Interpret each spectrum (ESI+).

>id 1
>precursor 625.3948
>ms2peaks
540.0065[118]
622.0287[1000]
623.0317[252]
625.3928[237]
Best ion formula, uncertain: C32H58NaO10+. This ion alone may not settle the call. Some main peaks are unassigned, so the spectrum may be mixed. It comes off at 9.7 min.

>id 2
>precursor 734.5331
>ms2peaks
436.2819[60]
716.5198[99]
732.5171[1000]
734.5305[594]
Best ion formula, uncertain: C44H73NNaO6+. A better scan would help confirm this. It comes off at 9.6 min.

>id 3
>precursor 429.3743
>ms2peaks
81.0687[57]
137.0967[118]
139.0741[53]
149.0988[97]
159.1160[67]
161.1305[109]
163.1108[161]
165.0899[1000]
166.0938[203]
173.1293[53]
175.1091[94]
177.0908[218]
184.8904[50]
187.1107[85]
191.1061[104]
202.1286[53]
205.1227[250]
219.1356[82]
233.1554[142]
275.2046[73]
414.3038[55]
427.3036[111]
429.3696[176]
The ion is C29H49O2+. Class: Prenol lipids. A better scan would help confirm this. It comes off at 9.7 min.
Fragment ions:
81.0687: C6H9+
139.0741: C8H11O2+
159.1160: C12H15+
163.1108: C11H15O+
165.0899: C10H13O2+
177.0908: C11H13O2+
187.1107: C13H15O+
191.1061: C12H15O2+
205.1227: C13H17O2+
429.3696: C29H49O2+ (precursor)
Ranked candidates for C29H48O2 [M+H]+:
C=C(C)CCCC(C)CCCC(C)CCCC1(C)CCc2c(C)c(O)c(C)c(C)c2O1: 0.30
C=C(C)C(CCC(C)CCCC(C)C)CCC1(C)CCc2c(C)c(O)c(C)c(C)c2O1: 0.03
none of these: 0.67

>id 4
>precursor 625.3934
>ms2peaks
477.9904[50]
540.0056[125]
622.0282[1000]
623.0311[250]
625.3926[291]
Best ion formula, uncertain: C32H58NaO10+. This ion alone may not settle the call. Some main peaks are unassigned, so the spectrum may be mixed. It comes off at 9.8 min.

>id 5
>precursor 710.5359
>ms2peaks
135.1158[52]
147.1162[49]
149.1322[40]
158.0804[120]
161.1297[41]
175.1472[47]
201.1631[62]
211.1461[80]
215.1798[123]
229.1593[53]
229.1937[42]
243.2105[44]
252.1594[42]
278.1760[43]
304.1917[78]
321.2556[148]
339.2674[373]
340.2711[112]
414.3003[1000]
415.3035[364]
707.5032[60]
Best ion formula, uncertain: C44H72NO6+. It comes off at 9.4 min.
Fragment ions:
135.1158: C10H15+
147.1162: C11H15+
149.1322: C11H17+
158.0804: C7H12NO3+
175.1472: C13H19+
201.1631: C15H21+
215.1798: C16H23+
229.1937: C17H25+
243.2105: C18H27+
252.1594: C14H22NO3+
321.2556: C24H33+
339.2674: C24H35O+
414.3003: C26H40NO3+
Ranked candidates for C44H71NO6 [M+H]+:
CCC=CCC=CCC=CCCCCCCCC(=O)OC1CCC2(C)C(CCC3C2CC(O)C2(C)C(C(C)CCC(=O)NCC(=O)O)CCC32)C1: 0.15
none of these: 0.85

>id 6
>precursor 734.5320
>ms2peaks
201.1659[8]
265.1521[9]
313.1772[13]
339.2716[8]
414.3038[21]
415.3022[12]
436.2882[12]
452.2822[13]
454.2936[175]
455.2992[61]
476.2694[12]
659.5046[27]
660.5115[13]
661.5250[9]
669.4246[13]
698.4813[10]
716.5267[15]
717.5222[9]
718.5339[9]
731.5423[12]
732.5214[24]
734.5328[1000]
Tentatively CCCCCC=CCC=CCCCCCCCC(=O)OC1CCC2(C)C(CCC3C2CC(O)C2(C)C(C(C)CCC(=O)NCC(=O)O)CCC32)C1 or a related isomer (C44H73NO6, [M+Na]+). Class: Steroids and steroid derivatives. It comes off at 9.8 min.
Fragment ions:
313.1772: C18H26NaO3+
659.5046: C44H67O4+ (loss of H6NNaO2)
734.5328: C44H73NNaO6+ (precursor)
Ranked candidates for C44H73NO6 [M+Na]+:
CCCCCC=CCC=CCCCCCCCC(=O)OC1CCC2(C)C(CCC3C2CC(O)C2(C)C(C(C)CCC(=O)NCC(=O)O)CCC32)C1: 0.63
CCCCCC=CCC=CCCCCCCCC(=O)OC1CC2C(CCC3CC(O)CCC32C)C2CCC(C(C)CCC(=O)NCC(=O)O)C12C (in silico): 0.04
none of these: 0.33

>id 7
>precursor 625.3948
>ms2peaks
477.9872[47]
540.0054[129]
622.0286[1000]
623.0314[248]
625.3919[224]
Best ion formula, uncertain: C34H57O10+. The call may need more than this one scan. Some main peaks are unassigned, so the spectrum may be mixed. It comes off at 9.6 min.

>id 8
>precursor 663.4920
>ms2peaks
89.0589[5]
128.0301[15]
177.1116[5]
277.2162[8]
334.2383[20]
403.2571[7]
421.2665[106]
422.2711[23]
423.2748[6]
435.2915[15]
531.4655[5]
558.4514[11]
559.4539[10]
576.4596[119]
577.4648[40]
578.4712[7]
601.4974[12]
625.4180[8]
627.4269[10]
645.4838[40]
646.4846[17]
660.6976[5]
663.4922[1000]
Tentatively Topostin D (D640), CCCCCCCCCCCCCC(CC(=O)NCC(=O)NC(CO)C(=O)O)OC(=O)CCCCCCCCCCCC(C)C or a related isomer (C36H68N2O7, [M+Na]+). Class: Carboxylic acids and derivatives. It comes off at 9.8 min.
Fragment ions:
277.2162: C18H29O2+
403.2571: C21H36N2NaO4+
421.2665: C21H38N2NaO5+
558.4514: C35H60NO4+
559.4539: C32H63O7+
663.4922: C36H68N2NaO7+ (precursor)
Ranked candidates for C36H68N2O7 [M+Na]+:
CC(C)CCCCCCCCCCCC(=O)OC(CCCCCCCCCCC(C)C)CC(=O)NCC(=O)NC(CO)C(=O)O: 0.30
Topostin D (D640), CCCCCCCCCCCCCC(CC(=O)NCC(=O)NC(CO)C(=O)O)OC(=O)CCCCCCCCCCCC(C)C: 0.11
NAGlySer 15:0/16:0, CCCCCCCCCCCCCCC(=O)OC(CCCCCCCC)CCCCCCC(=O)NCC(=O)NC(CO)C(=O)O: 0.04
CC(C)CCCCCCCCCCCC(CC(=O)NCC(=O)NC(CO)C(=O)O)OC(=O)CCCCCCCCCCC(C)C (in silico): 0.03
none of these: 0.52

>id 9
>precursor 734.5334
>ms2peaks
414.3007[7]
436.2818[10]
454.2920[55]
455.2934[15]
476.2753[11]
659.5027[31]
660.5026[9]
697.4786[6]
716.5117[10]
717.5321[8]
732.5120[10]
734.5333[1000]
Likely formula C44H73NO6 ([M+Na]+, ion C44H73NNaO6+). Class: Steroids and steroid derivatives. It comes off at 9.8 min.
Fragment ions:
414.3007: C26H40NO3+
476.2753: C28H39NNaO4+
659.5027: C44H67O4+ (loss of H6NNaO2)
734.5333: C44H73NNaO6+ (precursor)
Ranked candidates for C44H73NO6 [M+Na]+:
CCCCCC=CCC=CCCCCCCCC(=O)OC1CCC2(C)C(CCC3C2CC(O)C2(C)C(C(C)CCC(=O)NCC(=O)O)CCC32)C1: 0.48
CCCCCC=CCC=CCCCCCCCC(=O)OC1CCC2(C)C(C1)CC(O)C1C2CCC2(C)C(C(C)CCC(=O)NCC(=O)O)CCC12 (in silico): 0.07
none of these: 0.45

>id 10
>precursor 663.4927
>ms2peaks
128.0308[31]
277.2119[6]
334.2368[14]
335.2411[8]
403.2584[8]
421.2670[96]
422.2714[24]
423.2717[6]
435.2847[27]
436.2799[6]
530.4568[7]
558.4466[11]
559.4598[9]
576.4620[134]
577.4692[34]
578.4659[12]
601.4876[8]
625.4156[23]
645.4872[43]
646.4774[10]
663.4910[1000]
Tentatively Topostin D (D640), CCCCCCCCCCCCCC(CC(=O)NCC(=O)NC(CO)C(=O)O)OC(=O)CCCCCCCCCCCC(C)C or a related isomer (C36H68N2O7, [M+Na]+). Class: Carboxylic acids and derivatives. It comes off at 9.8 min.
Fragment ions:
128.0308: C3H7NNaO3+
334.2368: C20H32NO3+
335.2411: C17H35O6+
421.2670: C21H38N2NaO5+
530.4568: C34H60NO3+
558.4466: C33H61NNaO4+
576.4620: C35H62NO5+ (loss of CH6NNaO2)
601.4876: C35H66N2NaO4+ (loss of CH2O3)
663.4910: C36H68N2NaO7+ (precursor)
Ranked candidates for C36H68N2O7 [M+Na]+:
CC(C)CCCCCCCCCCCC(=O)OC(CCCCCCCCCCC(C)C)CC(=O)NCC(=O)NC(CO)C(=O)O: 0.30
Topostin D (D640), CCCCCCCCCCCCCC(CC(=O)NCC(=O)NC(CO)C(=O)O)OC(=O)CCCCCCCCCCCC(C)C: 0.11
NAGlySer 15:0/16:0, CCCCCCCCCCCCCCC(=O)OC(CCCCCCCC)CCCCCCC(=O)NCC(=O)NC(CO)C(=O)O: 0.04
CC(C)CCCCCCCCCCCC(CC(=O)NCC(=O)NC(CO)C(=O)O)OC(=O)CCCCCCCCCCC(C)C (in silico): 0.03
none of these: 0.52

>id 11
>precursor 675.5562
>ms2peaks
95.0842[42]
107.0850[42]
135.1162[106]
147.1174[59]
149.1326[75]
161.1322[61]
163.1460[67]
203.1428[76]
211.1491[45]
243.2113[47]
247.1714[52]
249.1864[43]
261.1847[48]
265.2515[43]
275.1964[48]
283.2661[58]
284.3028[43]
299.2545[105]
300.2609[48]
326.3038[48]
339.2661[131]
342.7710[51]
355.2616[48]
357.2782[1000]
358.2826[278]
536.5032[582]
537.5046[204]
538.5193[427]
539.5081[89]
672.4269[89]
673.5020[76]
Best ion formula, uncertain: C42H75O6+. A better scan would help confirm this. It comes off at 9.5 min.

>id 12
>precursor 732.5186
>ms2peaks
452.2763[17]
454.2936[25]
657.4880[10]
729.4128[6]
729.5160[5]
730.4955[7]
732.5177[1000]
Likely formula C44H71NO6 ([M+Na]+, ion C44H71NNaO6+). Class: Steroids and steroid derivatives. A better scan would help confirm this. It comes off at 9.5 min.
Fragment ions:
657.4880: C44H65O4+ (loss of H6NNaO2)
732.5177: C44H71NNaO6+ (precursor)

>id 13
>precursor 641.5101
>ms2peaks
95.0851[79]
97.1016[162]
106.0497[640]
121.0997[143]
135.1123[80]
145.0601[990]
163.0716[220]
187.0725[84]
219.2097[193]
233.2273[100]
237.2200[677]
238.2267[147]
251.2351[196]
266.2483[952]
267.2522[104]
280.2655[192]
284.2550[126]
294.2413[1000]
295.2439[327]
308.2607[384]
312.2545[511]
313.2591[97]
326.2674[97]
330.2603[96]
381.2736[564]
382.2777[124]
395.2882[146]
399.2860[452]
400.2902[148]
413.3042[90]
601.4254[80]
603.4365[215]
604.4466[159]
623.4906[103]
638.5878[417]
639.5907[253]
Likely formula C36H68N2O7 ([M+H]+, ion C36H69N2O7+). Class: Carboxylic acids and derivatives. It comes off at 9.8 min.
Fragment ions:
95.0851: C7H11+
97.1016: C7H13+
106.0497: C3H8NO3+
135.1123: C5H15N2O2+
145.0601: C5H9N2O3+
163.0716: C5H11N2O4+
219.2097: C16H27+
237.2200: C16H29O+
251.2351: C17H31O+
266.2483: C17H32NO+
294.2413: C18H32NO2+
312.2545: C21H32N2+•
326.2674: C19H36NO3+
381.2736: C21H37N2O4+
395.2882: C22H39N2O4+
399.2860: C21H39N2O5+
Ranked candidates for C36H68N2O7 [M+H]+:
CC(C)CCCCCCCCCCCC(=O)OC(CCCCCCCCCCC(C)C)CC(=O)NCC(=O)NC(CO)C(=O)O: 0.09
Topostin D (D640), CCCCCCCCCCCCCC(CC(=O)NCC(=O)NC(CO)C(=O)O)OC(=O)CCCCCCCCCCCC(C)C: 0.09
NAGlySer 15:0/16:0, CCCCCCCCCCCCCCC(=O)OC(CCCCCCCC)CCCCCCC(=O)NCC(=O)NC(CO)C(=O)O: 0.05
none of these: 0.77

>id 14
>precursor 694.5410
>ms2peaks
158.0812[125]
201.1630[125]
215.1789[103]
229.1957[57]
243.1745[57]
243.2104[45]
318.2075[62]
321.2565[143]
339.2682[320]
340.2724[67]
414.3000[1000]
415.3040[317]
Tentatively CCCCCC=CCC=CCCCCCCCC(=O)OC1CCC2(C)C(CCC3C2CC(O)C2(C)C(C(C)CCC(=O)NCC(=O)O)CCC32)C1 or a related isomer (C44H73NO6, [M+H-H2O]+). It comes off at 9.6 min.
Fragment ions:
158.0812: C7H12NO3+
201.1630: C15H21+
215.1789: C16H23+
243.1745: C17H23O+
243.2104: C18H27+
321.2565: C24H33+
339.2682: C24H35O+
414.3000: C26H40NO3+
Ranked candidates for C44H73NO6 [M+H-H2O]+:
CCCCCC=CCC=CCCCCCCCC(=O)OC1CCC2(C)C(CCC3C2CC(O)C2(C)C(C(C)CCC(=O)NCC(=O)O)CCC32)C1: 0.58
none of these: 0.42

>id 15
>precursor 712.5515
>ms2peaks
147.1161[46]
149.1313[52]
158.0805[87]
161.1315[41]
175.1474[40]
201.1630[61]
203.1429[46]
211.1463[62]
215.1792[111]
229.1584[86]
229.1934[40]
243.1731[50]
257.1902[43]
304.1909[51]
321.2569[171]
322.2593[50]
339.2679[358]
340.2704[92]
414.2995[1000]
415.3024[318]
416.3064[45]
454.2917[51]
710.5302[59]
Tentatively CCCCCC=CCC=CCCCCCCCC(=O)OC1CCC2(C)C(CCC3C2CC(O)C2(C)C(C(C)CCC(=O)NCC(=O)O)CCC32)C1 or a related isomer (C44H73NO6, [M+H]+). Class: Steroids and steroid derivatives. It comes off at 9.8 min.
Fragment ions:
147.1161: C11H15+
149.1313: C11H17+
158.0805: C7H12NO3+
161.1315: C12H17+
175.1474: C13H19+
201.1630: C15H21+
203.1429: C14H19O+
215.1792: C16H23+
229.1584: C16H21O+
229.1934: C17H25+
243.1731: C17H23O+
257.1902: C18H25O+
304.1909: C18H26NO3+
321.2569: C24H33+
339.2679: C24H35O+
414.2995: C26H40NO3+
454.2917: C28H40NO4+
Ranked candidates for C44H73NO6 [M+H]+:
CCCCCC=CCC=CCCCCCCCC(=O)OC1CCC2(C)C(CCC3C2CC(O)C2(C)C(C(C)CCC(=O)NCC(=O)O)CCC32)C1: 0.59
none of these: 0.41

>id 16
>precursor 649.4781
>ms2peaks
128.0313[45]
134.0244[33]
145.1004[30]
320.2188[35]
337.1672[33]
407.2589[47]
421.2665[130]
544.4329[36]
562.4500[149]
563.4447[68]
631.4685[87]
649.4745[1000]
Best ion formula, uncertain: C35H66N2NaO7+. A better scan would help confirm this. It comes off at 9.7 min.

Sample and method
Sample origin: Homo sapiens
Mass spectrometer: maXis
Preparation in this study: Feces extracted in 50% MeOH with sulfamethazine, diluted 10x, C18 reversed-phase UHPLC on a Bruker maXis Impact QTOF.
Method: C18 RP-UHPLC, Bruker maXis Impact
Material: feces
Extract: 50% methanol
Treatment: with buffer
Clinical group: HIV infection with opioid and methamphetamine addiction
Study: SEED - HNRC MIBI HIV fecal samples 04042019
Keywords: CMI, SEED, HIV, fecal, Human
